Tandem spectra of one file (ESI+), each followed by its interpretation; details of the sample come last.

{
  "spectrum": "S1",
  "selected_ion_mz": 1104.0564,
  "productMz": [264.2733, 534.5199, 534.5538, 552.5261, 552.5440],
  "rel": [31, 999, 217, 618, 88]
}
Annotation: Tentative composition C70H139N2O6+. A better scan would help confirm this. Some main peaks are unassigned, so the spectrum may be mixed. RT 7.2 min.

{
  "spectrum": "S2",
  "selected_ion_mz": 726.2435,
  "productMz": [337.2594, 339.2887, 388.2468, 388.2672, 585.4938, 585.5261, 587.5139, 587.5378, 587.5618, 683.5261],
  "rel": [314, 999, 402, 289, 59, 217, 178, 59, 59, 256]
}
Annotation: Ranked ion formulas (unconfirmed): C29H44NO20+, score 0.29. RT 7.3 min.

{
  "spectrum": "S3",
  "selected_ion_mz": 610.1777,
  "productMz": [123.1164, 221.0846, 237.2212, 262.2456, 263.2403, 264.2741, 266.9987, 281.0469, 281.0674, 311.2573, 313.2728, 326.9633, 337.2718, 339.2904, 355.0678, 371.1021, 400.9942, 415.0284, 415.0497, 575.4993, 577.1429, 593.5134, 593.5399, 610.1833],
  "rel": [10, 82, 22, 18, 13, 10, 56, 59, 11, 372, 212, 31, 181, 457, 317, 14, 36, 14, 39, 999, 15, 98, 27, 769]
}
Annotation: Reads as siloxane background ion. A better scan would help confirm this. RT 7.6 min.

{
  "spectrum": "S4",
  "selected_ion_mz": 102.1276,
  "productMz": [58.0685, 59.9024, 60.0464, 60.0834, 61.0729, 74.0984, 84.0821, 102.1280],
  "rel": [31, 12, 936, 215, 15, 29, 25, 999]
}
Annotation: Tentative composition C6H16N+. RT 7.6 min.

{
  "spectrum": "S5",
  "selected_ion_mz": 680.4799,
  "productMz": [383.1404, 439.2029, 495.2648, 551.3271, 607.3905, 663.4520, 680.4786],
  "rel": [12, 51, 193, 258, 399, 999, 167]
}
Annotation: Fragments: 663.4520 C42H64O4P+, 607.3905 C38H56O4P+, 551.3271 C34H48O4P+, 495.2648 C30H40O4P+, 439.2029 C26H32O4P+. [M+NH4]+ of C42H63O4P; best candidate, uncertain: Tris(2,4-di-tert-butylphenyl)phosphate, CC(C)(C)c1ccc(OP(=O)(Oc2ccc(C(C)(C)C)cc2C(C)(C)C)Oc2ccc(C(C)(C)C)cc2C(C)(C)C)c(C(C)(C)C)c1. RT 7.6 min.
Structure candidates for C42H63O4P [M+NH4]+, most likely first: Tris(2,4-di-tert-butylphenyl)phosphate, CC(C)(C)c1ccc(OP(=O)(Oc2ccc(C(C)(C)C)cc2C(C)(C)C)Oc2ccc(C(C)(C)C)cc2C(C)(C)C)c(C(C)(C)C)c1 (61%); tris(3,5-ditert-butylphenyl) phosphate, CC(C)(C)c1cc(OP(=O)(Oc2cc(C(C)(C)C)cc(C(C)(C)C)c2)Oc2cc(C(C)(C)C)cc(C(C)(C)C)c2)cc(C(C)(C)C)c1 (4%); none of these (35%)

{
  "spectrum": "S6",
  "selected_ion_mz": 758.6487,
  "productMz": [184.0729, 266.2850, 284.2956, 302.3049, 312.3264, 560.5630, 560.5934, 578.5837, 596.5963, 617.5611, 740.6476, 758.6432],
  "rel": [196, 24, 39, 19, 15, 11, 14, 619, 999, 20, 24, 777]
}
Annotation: Peaks explained: 596.5963 C38H78NO3+, 578.5837 C38H76NO2+. Likely the lipid HexCer 38:0;O2 (C44H87NO8, [M+H]+). RT 7.6 min.

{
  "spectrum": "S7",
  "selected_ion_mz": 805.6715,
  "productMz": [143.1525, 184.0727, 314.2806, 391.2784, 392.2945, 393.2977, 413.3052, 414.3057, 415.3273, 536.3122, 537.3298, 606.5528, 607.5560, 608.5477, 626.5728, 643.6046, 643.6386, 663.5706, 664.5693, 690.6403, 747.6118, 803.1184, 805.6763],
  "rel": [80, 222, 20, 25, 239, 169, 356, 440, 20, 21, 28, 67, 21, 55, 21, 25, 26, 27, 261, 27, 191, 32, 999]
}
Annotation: Likely the lipid SM 40:0;O3 (C45H93N2O7P, [M+H]+). A better scan would help confirm this. RT 7.6 min.

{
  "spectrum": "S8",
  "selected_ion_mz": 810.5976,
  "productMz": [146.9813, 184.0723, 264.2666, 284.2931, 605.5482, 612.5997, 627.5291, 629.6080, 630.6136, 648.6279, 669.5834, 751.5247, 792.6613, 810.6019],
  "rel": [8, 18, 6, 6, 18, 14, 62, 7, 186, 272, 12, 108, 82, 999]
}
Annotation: Tentatively the lipid PC 38:4 (C46H84NO8P, [M+H]+). The call may need more than this one scan. RT 7.6 min.

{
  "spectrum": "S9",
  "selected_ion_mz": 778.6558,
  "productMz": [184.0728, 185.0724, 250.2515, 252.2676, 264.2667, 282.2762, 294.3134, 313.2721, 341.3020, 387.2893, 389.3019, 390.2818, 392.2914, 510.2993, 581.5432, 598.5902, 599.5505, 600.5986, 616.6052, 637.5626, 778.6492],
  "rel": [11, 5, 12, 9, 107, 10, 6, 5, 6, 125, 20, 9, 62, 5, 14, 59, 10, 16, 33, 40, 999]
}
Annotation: Likely the lipid HexCer 41:2;O2 (C47H89NO8, [M+H-H2O]+). A better scan would help confirm this. RT 7.7 min.

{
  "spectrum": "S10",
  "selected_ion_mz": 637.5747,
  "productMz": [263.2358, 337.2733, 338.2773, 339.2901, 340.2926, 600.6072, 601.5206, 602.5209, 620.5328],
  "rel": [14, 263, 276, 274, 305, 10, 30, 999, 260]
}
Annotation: Ion formula C40H77O5+; adduct and structure open. A better scan would help confirm this. RT 7.7 min.

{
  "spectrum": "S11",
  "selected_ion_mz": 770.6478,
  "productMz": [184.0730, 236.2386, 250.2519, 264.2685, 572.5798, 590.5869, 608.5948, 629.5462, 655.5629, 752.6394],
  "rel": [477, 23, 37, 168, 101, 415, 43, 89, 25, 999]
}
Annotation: Neutral losses: H2O to 752.6394, C6H12O6 to 590.5869. RT 7.7 min.

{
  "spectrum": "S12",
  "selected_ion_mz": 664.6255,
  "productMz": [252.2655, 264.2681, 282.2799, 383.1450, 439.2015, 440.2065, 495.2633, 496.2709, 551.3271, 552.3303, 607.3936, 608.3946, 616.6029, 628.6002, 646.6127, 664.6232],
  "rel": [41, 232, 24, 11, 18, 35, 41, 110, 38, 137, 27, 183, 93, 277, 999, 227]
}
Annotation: C42H82NO4+; most likely C42H81NO4 as [M+H]+. No structure assigned. A better scan would help confirm this. RT 7.7 min.

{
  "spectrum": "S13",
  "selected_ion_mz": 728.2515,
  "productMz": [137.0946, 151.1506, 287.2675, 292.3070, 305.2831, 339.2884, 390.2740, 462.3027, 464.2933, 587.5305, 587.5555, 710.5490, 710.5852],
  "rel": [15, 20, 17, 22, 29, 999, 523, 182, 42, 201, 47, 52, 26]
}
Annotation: Ranked ion formulas (unconfirmed): C36H42NO15+, score 0.13. RT 7.7 min.

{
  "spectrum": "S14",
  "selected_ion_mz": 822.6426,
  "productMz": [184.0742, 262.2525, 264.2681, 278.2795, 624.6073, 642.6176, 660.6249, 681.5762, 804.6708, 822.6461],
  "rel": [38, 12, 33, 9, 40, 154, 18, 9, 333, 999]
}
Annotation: Ion formula C46H89NNaO9+; adduct and structure open. This ion alone may not settle the call. RT 7.8 min.

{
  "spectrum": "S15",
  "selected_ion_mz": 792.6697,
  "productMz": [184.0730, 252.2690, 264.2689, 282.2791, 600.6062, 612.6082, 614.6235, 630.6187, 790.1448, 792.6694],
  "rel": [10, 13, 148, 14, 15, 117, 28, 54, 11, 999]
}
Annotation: Fragments: 612.6082 C42H78NO+, 264.2689 C18H34N+. Tentatively the lipid HexCer 42:2;O2 (C48H91NO8, [M+H-H2O]+). RT 8.0 min.

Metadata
Organism or sample type: Mus musculus
Treatment: control diet
Material: sciatic nerve
Time: 16 weeks of age
Strain: C57BL/6
Study: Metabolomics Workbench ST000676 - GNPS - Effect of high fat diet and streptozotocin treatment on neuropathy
